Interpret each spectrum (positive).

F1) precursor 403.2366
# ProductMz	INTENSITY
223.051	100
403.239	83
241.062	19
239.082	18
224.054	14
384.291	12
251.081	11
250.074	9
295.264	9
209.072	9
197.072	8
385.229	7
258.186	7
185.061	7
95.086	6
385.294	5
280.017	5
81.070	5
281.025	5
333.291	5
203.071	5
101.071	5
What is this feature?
Candidate ion formulas, none certain: C26H31N2O2+ 0.61; C18H35N4O4S+ 0.12. The first would be C26H30N2O2 as [M+H]+. Under C26H31N2O2+: main product ions: 385.229 C26H29N2O+, 258.186 C17H24NO+, 251.081 C15H11N2O2+, 239.082 C14H11N2O2+, 223.051 C13H7N2O2+, 209.072 C13H9N2O+, 197.072 C12H9N2O+, 185.061 C12H9O2+, 101.071 C4H9N2O+, 95.086 C7H11+, 81.070 C6H9+. Elutes at 1859 s.

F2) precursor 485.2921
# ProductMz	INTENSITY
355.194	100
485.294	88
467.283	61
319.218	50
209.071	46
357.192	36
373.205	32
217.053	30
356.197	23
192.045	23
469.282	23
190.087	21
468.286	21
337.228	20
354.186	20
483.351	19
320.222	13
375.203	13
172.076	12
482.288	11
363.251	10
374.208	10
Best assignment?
Neutral losses: H2O to 467.283. Elutes at 1865 s.

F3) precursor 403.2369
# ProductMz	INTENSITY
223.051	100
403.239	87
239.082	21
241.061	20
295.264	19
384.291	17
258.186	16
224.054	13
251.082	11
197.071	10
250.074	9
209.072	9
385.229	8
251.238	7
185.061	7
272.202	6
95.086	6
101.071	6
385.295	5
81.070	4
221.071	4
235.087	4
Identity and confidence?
Candidate ion formulas, none certain: C26H31N2O2+ 0.53; C18H35N4O4S+ 0.15. The first would be C26H30N2O2 as [M+H]+. Under C26H31N2O2+: assigned ions: 385.229 C26H29N2O+, 272.202 C18H26NO+, 258.186 C17H24NO+, 251.082 C15H11N2O2+, 239.082 C14H11N2O2+, 223.051 C13H7N2O2+, 221.071 C14H9N2O+, 209.072 C13H9N2O+, 197.071 C12H9N2O+, 185.061 C12H9O2+, 101.071 C4H9N2O+, 95.086 C7H11+, 81.070 C6H9+. Elutes at 1862 s.

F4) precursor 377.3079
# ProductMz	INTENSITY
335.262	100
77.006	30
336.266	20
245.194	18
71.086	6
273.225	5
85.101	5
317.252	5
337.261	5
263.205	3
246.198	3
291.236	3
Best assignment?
Neutral losses: C3H6 to 335.262. Low-mass fragments fit 85.101 C6H13+, 71.086 C5H11+. Candidate ion formulas, none certain: C21H45O3S+ 0.45. Elutes at 1857 s.

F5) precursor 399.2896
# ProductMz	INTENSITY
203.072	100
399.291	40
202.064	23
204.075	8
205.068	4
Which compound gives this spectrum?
Candidate ion formulas, none certain: C21H44NaO3S+ 0.08. Elutes at 1850 s.

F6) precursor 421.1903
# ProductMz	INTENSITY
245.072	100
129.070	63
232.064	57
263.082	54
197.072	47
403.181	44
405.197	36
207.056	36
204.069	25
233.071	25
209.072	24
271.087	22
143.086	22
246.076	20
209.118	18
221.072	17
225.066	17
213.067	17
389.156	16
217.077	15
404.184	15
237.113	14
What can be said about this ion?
Neutral losses: H2O to 403.181. Candidate ion formulas, none certain: C28H25N2O2+ 0.86; C20H29N4O4S+ 0.10. The first would be C28H24N2O2 as [M+H]+. Under C28H25N2O2+: peaks explained: 403.181 C28H23N2O+, 271.087 C18H11N2O+, 263.082 C16H11N2O2+, 245.072 C16H9N2O+, 233.071 C15H9N2O+, 225.066 C13H9N2O2+, 221.072 C14H9N2O+, 217.077 C15H9N2+, 213.067 C12H9N2O2+, 209.072 C13H9N2O+, 207.056 C13H7N2O+, 197.072 C12H9N2O+, 143.086 C11H11+, 129.070 C10H9+. Elutes at 1861 s.

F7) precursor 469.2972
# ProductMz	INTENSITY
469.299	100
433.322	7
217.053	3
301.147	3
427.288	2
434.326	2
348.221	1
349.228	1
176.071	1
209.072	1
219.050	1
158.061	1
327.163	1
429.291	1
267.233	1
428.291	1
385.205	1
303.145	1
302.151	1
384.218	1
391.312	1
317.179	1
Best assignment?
Neutral losses: HCl to 433.322, C2H2O to 427.288. Elutes at 1860 s.

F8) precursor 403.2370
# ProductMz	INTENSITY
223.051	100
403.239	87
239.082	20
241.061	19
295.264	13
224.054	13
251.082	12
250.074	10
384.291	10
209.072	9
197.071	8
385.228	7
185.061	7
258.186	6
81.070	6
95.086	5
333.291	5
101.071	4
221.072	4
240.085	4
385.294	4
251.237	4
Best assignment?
Candidate ion formulas, none certain: C26H31N2O2+ 0.65; C18H35N4O4S+ 0.16. The first would be C26H30N2O2 as [M+H]+. Under C26H31N2O2+: main product ions: 385.228 C26H29N2O+, 258.186 C17H24NO+, 251.082 C15H11N2O2+, 239.082 C14H11N2O2+, 223.051 C13H7N2O2+, 209.072 C13H9N2O+, 197.071 C12H9N2O+, 185.061 C12H9O2+, 101.071 C4H9N2O+, 95.086 C7H11+, 81.070 C6H9+. Elutes at 1860 s.

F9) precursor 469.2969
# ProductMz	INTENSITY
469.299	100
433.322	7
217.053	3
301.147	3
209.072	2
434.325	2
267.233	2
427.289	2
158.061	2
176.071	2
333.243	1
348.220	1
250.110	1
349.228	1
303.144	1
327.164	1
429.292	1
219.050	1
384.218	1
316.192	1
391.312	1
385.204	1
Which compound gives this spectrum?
Neutral losses: HCl to 433.322, C2H2O to 427.289. Elutes at 1858 s.

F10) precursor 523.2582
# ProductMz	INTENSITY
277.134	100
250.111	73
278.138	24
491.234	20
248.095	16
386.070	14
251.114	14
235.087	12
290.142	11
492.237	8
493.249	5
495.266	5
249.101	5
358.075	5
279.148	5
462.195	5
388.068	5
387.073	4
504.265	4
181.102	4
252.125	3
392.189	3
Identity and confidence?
Neutral losses: CH4O to 491.234. Candidate ion formulas, none certain: C33H35N2O4+ 0.08. Elutes at 1857 s.

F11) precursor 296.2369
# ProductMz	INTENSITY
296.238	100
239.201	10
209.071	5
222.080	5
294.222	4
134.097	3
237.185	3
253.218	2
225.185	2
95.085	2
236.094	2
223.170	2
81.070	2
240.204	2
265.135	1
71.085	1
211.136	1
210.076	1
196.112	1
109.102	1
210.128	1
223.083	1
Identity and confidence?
Ion formula probably C21H30N+. Elutes at 1867 s.

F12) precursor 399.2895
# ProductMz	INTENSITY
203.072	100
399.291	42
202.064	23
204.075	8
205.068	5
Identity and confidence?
Candidate ion formulas, none certain: C21H44NaO3S+ 0.09. Elutes at 1851 s.

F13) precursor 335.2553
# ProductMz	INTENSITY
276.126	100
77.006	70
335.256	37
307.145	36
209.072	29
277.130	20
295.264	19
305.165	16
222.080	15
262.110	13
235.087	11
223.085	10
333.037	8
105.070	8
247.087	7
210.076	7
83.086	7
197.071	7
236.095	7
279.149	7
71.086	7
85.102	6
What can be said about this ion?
Reads as calcium adduct ion (CaC15H39N2O3+). Elutes at 1844 s.

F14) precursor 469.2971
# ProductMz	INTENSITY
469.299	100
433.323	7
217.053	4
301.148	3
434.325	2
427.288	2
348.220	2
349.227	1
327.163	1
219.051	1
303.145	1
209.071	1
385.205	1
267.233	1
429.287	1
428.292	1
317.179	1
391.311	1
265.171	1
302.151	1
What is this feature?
Neutral losses: HCl to 433.323, C2H2O to 427.288. Candidate ion formulas, none certain: C29H42ClN2O+ 0.08. Elutes at 1865 s.

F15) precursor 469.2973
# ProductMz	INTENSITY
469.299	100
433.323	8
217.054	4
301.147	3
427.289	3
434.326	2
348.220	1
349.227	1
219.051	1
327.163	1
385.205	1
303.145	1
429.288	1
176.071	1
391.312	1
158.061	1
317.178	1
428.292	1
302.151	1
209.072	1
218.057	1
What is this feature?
Neutral losses: HCl to 433.323, C2H2O to 427.289. Elutes at 1862 s.

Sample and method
Species: Pseudomonas aurantiaca
MS platform: maXis
Study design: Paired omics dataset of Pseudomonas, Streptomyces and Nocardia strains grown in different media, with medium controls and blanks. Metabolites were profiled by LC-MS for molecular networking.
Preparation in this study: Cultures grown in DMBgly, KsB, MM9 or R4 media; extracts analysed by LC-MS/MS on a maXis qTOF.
Strain: PB-St2
Project: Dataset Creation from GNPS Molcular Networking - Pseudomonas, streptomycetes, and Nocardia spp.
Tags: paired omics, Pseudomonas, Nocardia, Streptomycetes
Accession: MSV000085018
